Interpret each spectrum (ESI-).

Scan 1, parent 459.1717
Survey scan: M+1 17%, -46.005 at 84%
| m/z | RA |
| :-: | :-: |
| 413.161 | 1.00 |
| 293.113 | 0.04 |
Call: Tentative composition C17H31O14-. Elutes at 29.0 min. Collision energy 35.

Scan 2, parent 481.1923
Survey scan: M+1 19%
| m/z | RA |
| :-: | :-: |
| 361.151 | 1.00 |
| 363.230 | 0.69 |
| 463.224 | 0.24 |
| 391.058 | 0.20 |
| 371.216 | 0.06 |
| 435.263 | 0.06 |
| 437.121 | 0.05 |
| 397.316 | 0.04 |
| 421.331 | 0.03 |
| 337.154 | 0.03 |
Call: Tentative composition C20H33O13-. Much of the strong signal is not assigned to this ion. Elutes at 29.3 min. Collision energy 35.

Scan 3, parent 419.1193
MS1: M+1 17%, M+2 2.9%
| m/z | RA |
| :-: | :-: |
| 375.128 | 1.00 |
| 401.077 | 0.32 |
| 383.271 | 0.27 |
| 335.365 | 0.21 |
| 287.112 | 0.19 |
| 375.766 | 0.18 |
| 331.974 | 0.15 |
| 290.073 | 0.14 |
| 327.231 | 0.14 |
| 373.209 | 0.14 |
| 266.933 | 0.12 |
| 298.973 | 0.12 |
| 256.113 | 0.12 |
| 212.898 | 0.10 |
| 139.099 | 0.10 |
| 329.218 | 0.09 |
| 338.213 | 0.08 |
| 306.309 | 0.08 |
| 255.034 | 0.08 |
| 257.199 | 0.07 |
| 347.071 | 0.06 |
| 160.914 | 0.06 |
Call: Tentative composition C17H23O12-. Much of the strong signal is not assigned to this ion. Elutes at 29.4 min. Collision energy 35.

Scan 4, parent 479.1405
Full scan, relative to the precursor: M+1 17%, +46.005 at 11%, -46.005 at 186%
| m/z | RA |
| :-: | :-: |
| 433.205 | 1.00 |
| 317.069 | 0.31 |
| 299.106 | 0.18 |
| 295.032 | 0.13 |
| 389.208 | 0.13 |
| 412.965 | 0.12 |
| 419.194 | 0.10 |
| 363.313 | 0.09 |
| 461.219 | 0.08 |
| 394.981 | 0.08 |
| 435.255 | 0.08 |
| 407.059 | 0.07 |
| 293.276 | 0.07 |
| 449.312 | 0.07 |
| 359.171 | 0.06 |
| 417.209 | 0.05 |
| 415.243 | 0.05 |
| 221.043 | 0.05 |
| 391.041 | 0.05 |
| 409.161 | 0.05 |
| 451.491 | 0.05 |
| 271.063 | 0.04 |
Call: Tentative composition C19H27O14-. This ion alone may not settle the call. Much of the strong signal is not assigned to this ion. Elutes at 29.8 min. Collision energy 35.

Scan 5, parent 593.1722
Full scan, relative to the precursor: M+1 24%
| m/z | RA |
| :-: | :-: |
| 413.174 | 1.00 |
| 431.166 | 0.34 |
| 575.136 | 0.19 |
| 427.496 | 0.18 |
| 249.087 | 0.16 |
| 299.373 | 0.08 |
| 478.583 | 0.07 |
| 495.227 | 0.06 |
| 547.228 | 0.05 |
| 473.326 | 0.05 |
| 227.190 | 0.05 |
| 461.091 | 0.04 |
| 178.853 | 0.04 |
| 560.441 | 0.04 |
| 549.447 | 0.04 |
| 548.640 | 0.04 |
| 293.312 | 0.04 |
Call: Ranked ion formulas (unconfirmed): C32H28F3N2O4S- 0.24. Elutes at 30.0 min. Collision energy 35.

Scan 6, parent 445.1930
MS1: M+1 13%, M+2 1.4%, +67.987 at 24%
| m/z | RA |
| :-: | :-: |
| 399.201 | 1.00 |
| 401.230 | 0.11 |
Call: Ranked ion formulas (unconfirmed): C27H26FN2O3- 0.35. Elutes at 31.0 min. Collision energy 35.

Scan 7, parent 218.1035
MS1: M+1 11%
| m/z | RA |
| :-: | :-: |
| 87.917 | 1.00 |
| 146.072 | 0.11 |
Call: Tentative composition C9H16NO5-. A better scan would help confirm this. Much of the strong signal is not assigned to this ion. Elutes at 31.0 min. Collision energy 35.

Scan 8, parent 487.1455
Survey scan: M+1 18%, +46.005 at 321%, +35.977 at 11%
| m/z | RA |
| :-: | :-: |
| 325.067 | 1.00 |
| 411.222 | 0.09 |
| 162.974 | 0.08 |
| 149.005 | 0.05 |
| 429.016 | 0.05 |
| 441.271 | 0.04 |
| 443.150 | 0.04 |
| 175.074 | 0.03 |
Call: Tentative composition C21H27O13-. A better scan would help confirm this. Much of the strong signal is not assigned to this ion. Elutes at 31.7 min. Collision energy 35.

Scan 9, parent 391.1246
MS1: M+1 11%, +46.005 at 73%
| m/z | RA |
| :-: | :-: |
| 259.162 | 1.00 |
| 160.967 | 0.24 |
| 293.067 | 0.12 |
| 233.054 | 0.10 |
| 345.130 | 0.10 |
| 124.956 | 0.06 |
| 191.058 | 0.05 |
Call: Tentative composition C16H23O11-. This ion alone may not settle the call. Much of the strong signal is not assigned to this ion. Elutes at 32.5 min. Collision energy 35.

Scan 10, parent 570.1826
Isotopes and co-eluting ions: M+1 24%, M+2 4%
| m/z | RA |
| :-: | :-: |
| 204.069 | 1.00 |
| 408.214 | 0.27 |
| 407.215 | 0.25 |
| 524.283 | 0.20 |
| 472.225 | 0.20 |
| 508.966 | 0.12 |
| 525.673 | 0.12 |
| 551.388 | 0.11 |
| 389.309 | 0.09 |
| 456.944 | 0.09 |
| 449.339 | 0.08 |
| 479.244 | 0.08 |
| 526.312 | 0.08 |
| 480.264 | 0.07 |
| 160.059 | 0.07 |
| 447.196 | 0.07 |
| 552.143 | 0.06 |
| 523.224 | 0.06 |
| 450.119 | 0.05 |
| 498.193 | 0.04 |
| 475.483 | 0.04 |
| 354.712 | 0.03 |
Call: Tentative composition C25H32NO14-. Much of the strong signal is not assigned to this ion. Elutes at 32.9 min. Collision energy 35.

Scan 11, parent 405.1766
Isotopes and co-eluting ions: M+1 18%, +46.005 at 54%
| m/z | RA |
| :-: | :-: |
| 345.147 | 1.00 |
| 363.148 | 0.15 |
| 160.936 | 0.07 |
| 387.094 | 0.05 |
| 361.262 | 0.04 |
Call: Tentative composition C18H29O10-. A better scan would help confirm this. Much of the strong signal is not assigned to this ion. Elutes at 33.1 min. Collision energy 35.

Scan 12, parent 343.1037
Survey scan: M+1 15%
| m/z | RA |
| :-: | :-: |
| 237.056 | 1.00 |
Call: Tentative composition C15H19O9-. A better scan would help confirm this. Much of the strong signal is not assigned to this ion. Elutes at 33.2 min. Collision energy 35.

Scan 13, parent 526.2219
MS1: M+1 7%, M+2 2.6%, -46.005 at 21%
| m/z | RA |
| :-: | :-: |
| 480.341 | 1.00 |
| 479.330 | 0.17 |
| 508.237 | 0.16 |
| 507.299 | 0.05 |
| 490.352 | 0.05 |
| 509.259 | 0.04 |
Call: Tentative composition C22H37O14-. What was isolated is the M+1 isotope of that ion. Elutes at 33.7 min. Collision energy 35.

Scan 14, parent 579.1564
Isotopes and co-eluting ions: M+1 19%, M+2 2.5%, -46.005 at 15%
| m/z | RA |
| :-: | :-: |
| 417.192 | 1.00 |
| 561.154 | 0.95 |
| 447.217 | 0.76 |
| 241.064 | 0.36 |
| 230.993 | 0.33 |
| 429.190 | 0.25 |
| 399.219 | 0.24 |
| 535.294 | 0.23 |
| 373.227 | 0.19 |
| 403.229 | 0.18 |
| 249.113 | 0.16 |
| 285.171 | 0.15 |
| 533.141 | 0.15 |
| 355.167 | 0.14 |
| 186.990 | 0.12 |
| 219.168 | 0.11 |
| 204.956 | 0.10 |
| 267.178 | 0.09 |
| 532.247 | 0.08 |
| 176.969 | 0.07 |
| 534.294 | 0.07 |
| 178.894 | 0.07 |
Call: Tentative composition C23H31O17-. A better scan would help confirm this. Much of the strong signal is not assigned to this ion. Elutes at 33.9 min. Collision energy 35.

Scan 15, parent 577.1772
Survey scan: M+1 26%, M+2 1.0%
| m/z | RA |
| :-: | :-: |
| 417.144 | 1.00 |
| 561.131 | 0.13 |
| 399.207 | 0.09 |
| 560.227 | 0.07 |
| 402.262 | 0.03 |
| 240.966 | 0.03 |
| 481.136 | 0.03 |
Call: Tentative composition C24H33O16-. Elutes at 34.5 min. Collision energy 35.

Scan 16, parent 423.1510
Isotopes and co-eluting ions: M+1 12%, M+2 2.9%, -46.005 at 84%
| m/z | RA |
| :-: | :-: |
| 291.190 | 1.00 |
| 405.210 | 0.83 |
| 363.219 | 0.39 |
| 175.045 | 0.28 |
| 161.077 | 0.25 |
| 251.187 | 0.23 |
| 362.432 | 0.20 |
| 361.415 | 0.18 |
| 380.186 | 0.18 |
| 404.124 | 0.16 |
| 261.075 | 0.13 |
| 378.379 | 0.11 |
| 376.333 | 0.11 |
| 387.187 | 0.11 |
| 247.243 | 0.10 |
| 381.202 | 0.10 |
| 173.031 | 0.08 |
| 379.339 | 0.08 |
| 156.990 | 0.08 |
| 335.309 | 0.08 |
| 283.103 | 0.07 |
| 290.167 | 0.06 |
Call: Tentative composition C17H27O12-. A better scan would help confirm this. Much of the strong signal is not assigned to this ion. Elutes at 34.5 min. Collision energy 35.

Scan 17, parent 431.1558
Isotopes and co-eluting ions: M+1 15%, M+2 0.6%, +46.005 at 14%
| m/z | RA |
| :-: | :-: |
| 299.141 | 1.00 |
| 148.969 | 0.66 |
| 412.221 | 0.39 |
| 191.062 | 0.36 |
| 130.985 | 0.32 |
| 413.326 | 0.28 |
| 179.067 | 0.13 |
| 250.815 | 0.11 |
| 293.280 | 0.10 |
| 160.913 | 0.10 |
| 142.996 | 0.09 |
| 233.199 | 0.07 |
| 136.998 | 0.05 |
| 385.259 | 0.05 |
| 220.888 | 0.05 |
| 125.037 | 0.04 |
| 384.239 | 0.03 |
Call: Tentative composition C19H27O11-. This ion alone may not settle the call. Much of the strong signal is not assigned to this ion. Elutes at 34.5 min. Collision energy 35.

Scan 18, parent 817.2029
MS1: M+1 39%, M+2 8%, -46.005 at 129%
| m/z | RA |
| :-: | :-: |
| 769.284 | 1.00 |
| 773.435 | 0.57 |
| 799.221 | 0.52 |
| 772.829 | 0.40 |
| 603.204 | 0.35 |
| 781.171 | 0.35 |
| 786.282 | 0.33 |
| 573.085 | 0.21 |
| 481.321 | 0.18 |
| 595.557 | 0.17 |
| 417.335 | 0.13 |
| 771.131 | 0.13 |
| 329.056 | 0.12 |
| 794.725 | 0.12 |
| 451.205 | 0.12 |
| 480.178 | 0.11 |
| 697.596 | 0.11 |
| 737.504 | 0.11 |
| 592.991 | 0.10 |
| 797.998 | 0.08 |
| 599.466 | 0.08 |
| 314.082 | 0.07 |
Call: Tentative composition C34H41O23-. A better scan would help confirm this. Much of the strong signal is not assigned to this ion. Elutes at 34.5 min. Collision energy 35.

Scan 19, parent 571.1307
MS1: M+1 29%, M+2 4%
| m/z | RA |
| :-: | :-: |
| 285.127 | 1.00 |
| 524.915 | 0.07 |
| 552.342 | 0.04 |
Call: No annotation. Elutes at 35.6 min. Collision energy 35.

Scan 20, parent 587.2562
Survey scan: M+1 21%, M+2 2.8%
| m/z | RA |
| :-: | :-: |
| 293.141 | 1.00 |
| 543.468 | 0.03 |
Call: Ranked ion formulas (unconfirmed): C25H39N4O12- 0.19. Elutes at 36.6 min. Collision energy 35.

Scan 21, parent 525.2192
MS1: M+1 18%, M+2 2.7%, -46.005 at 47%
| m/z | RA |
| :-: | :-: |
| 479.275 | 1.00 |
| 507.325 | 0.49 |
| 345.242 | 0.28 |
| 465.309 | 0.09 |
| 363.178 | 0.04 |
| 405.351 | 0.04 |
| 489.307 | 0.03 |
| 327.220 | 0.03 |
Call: Tentative composition C22H37O14-. This ion alone may not settle the call. Much of the strong signal is not assigned to this ion. Elutes at 37.5 min. Collision energy 35.

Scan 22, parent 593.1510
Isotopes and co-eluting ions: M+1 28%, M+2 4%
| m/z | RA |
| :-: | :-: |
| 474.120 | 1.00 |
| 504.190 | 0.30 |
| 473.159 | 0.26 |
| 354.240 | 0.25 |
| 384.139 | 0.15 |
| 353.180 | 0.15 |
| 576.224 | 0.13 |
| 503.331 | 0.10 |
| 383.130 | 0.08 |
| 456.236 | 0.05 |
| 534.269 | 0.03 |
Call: Tentative composition C27H29O15-. A better scan would help confirm this. Much of the strong signal is not assigned to this ion. Elutes at 37.6 min. Collision energy 35.

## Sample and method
Listed for the study as a whole: Petroselinum crispum, blank sample
Mass spectrometer: LTQ-FT (Thermo Fisher Scientific)
Sample: cultivar: Paramount; organism: Petroselinum crispum; treatment: greenhouse grown, 34S labeled; tissue: shoot
Data set: LC-MS analysis of parsley
Repository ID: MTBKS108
